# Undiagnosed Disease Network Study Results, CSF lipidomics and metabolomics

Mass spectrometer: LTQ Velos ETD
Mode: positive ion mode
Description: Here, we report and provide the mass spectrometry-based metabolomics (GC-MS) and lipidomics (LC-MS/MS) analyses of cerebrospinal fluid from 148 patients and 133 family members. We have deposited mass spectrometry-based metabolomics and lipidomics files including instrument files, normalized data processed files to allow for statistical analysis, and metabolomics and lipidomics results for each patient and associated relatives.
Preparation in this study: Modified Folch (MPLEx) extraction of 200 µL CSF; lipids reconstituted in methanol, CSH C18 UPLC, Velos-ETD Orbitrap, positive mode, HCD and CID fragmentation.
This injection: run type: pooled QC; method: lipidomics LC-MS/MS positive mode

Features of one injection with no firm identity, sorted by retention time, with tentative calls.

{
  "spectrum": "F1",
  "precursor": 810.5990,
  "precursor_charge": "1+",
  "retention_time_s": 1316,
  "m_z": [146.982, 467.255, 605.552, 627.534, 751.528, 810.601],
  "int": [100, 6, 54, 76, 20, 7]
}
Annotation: Composition C44H86NNaO8P+; not identified further. A better scan would help confirm this. Estimated probability 0.92.
Peaks:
- 810.601 = C44H86NNaO8P+ precursor
- 751.528 = C41H77NaO8P+
- 605.552 = C39H73O4+
- 467.255 = C23H41NaO6P+
- 146.982 = C2H5NaO4P+

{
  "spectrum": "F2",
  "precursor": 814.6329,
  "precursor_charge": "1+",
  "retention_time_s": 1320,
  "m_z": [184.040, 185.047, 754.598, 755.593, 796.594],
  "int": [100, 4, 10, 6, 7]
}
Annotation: Likely formula C46H88NO8P ([M+H]+, ion C46H89NO8P+). Class: Glycerophospholipids. A better scan would help confirm this. Estimated probability 0.93.
Peaks:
- 184.040 = C11H6NO2+

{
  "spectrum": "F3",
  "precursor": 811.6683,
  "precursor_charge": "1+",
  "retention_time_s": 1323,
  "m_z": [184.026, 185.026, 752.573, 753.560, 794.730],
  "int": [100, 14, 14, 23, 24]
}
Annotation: A weak lead: SM 42:3;O2, C47H91N2O6P, [M+H]+. A better scan would help confirm this. Estimated probability 0.67.
